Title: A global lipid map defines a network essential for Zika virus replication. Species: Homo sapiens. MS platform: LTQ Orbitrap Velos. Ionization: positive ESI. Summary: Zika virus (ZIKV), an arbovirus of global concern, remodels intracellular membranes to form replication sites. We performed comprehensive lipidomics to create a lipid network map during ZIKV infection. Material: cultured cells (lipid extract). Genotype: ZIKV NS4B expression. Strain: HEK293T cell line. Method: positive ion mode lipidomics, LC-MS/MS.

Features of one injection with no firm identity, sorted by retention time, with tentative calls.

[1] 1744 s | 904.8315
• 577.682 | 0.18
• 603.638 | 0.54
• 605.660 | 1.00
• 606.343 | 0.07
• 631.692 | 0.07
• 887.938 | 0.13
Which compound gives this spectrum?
Ion C57H110NO6+, likely [M+NH4]+ of C57H106O6; structure open. Confidence 0.72.
Peak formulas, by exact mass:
- 605.660: C42H85O+

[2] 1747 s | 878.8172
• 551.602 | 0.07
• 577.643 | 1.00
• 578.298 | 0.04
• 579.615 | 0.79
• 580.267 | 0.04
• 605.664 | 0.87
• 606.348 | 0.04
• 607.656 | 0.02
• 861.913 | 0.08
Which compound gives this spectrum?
The ion is C55H108NO6+. A better scan would help confirm this.

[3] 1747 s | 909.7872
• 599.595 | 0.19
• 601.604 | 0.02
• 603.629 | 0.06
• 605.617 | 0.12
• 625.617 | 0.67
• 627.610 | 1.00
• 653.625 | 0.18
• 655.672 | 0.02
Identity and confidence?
Ion C57H106NaO6+, likely [M+Na]+ of C57H106O6; structure open. Class: Glycerolipids. A better scan would help confirm this. Confidence 0.92.
Peak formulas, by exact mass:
- 627.610: C43H79O2+
- 653.625: C45H81O2+

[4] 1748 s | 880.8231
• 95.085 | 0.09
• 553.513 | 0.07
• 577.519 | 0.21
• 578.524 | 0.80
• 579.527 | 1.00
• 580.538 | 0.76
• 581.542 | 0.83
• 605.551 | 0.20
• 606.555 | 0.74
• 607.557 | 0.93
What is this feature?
Best ion formula, uncertain: C55H108NO6+. What was isolated is the M+2 isotope of that ion.

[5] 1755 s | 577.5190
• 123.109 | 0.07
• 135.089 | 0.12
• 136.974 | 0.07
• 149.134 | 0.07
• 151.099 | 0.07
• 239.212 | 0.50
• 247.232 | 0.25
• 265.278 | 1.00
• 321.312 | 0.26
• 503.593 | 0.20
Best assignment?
Best ion formula, uncertain: C37H69O4+. Some main peaks are unassigned, so the spectrum may be mixed.

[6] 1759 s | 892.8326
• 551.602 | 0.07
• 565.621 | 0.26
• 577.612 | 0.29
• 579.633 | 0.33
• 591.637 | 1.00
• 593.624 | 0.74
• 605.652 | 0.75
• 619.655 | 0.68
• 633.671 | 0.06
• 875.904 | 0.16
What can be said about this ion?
Best ion formula, uncertain: C56H110NO6+. A better scan would help confirm this.

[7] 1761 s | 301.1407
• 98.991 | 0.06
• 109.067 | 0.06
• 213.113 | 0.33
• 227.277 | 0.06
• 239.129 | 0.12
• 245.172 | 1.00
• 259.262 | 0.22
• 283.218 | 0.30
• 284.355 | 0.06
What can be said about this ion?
Best ion formula, uncertain: C16H22NaO4+. A better scan would help confirm this.

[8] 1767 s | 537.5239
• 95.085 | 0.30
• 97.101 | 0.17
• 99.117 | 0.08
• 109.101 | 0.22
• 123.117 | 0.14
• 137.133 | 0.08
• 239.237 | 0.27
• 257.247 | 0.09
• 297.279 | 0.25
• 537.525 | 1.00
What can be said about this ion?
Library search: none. Candidate ion formulas, none certain: C35H69O3+ (score 0.89, explains 80%). If right, neutral C35H68O3, [M+H]+. Under C35H69O3+: fragment formulas: 297.279 C19H37O2+, 257.247 C16H33O2+, 239.237 C16H31O+, 137.133 C10H17+, 123.117 C9H15+, 109.101 C8H13+, 99.117 C7H15+, 97.101 C7H13+, 95.085 C7H11+.
